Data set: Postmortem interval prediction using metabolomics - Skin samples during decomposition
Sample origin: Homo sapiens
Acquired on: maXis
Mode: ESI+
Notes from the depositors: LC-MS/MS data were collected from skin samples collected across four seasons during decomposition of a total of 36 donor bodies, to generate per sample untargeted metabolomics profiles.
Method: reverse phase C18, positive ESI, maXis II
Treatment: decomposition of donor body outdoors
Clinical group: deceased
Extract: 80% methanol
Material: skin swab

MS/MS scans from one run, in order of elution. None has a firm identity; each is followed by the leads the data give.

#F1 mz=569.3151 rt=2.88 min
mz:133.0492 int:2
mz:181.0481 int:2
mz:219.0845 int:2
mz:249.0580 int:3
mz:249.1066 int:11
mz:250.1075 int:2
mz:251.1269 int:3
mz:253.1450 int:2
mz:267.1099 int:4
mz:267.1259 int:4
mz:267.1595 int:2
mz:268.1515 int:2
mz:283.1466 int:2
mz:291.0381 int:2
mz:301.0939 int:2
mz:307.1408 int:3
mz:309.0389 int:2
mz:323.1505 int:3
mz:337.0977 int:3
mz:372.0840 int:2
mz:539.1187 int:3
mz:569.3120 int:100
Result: Ion formula probably C24H50NaO13+. This ion alone may not settle the call.

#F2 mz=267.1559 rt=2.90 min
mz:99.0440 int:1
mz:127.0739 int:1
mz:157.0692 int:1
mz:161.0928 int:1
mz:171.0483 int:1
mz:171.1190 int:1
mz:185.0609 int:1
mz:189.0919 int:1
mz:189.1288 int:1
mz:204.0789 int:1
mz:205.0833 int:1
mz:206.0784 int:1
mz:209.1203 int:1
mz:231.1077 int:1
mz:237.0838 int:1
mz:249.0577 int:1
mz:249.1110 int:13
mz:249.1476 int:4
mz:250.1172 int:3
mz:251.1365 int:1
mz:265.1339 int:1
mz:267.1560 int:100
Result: The ion is C13H24NaO4+.

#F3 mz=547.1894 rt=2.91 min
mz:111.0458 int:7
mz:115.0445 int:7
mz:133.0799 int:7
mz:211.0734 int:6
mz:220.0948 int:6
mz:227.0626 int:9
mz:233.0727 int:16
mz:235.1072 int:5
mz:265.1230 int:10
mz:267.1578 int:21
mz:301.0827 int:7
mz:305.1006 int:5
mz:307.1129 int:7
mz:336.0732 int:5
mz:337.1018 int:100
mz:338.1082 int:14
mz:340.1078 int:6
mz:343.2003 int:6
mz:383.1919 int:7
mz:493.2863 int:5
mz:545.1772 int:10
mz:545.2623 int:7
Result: Low-mass fragments fit 111.0458 C6H7O2+. Candidate ion formulas, none certain: C26H31N2O11+, score 0.08.

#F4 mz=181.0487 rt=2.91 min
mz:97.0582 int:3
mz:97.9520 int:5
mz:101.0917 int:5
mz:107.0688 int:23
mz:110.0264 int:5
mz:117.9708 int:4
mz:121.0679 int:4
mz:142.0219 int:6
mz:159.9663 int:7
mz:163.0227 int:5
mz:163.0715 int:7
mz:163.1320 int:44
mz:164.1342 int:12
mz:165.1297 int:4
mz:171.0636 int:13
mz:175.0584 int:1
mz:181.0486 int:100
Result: Ion formula probably C9H9O4+. A better scan would help confirm this.

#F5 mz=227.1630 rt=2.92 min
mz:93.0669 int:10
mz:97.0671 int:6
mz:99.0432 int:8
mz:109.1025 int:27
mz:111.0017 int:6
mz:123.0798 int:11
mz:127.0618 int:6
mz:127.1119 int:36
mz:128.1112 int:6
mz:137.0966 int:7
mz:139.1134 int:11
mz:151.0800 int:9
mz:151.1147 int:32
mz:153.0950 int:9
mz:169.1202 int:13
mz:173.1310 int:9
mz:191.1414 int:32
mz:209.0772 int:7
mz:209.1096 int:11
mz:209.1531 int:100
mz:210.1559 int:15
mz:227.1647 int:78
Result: Likely formula C13H22O3 ([M+H]+, ion C13H23O3+).
Annotated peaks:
  m/z 99.0432 C5H7O2+
  m/z 109.1025 C8H13+
  m/z 123.0798 C8H11O+
  m/z 127.1119 C8H15O+
  m/z 137.0966 C9H13O+
  m/z 139.1134 C9H15O+
  m/z 173.1310 C13H17+
  m/z 191.1414 C13H19O+
  m/z 209.1531 C13H21O2+
  m/z 227.1647 precursor

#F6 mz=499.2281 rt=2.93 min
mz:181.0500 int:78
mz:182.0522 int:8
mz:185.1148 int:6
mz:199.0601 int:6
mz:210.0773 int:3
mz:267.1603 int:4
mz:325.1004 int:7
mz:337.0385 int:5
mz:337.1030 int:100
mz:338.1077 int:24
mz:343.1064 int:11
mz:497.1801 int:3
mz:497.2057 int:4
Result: Ion formula probably C26H36NaO8+. This ion alone may not settle the call.
Annotated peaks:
  m/z 181.0500 C9H9O4+
  m/z 185.1148 C8H18NaO3+
  m/z 199.0601 C9H11O5+
  m/z 337.1030 C18H18NaO5+

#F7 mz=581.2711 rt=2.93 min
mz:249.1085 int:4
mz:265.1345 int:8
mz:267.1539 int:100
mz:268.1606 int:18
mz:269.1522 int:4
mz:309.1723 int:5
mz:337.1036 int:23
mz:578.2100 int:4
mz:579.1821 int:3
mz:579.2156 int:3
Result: Ion formula probably C31H42NaO9+. A better scan would help confirm this.
Annotated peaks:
  m/z 267.1539 C13H24NaO4+
  m/z 309.1723 C17H25O5+

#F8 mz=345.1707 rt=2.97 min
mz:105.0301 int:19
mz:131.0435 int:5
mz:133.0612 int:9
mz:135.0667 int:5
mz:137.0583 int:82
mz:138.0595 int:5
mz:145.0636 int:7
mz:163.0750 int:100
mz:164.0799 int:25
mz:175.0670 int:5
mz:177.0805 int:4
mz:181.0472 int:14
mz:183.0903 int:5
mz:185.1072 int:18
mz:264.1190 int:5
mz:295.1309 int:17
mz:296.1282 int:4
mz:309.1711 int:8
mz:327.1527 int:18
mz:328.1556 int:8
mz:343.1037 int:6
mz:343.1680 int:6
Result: Likely formula C20H24O5 ([M+H]+, ion C20H25O5+).
Annotated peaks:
  m/z 135.0667 C5H11O4+
  m/z 137.0583 C8H9O2+
  m/z 145.0636 C10H9O+
  m/z 163.0750 C10H11O2+
  m/z 295.1309 C19H19O3+
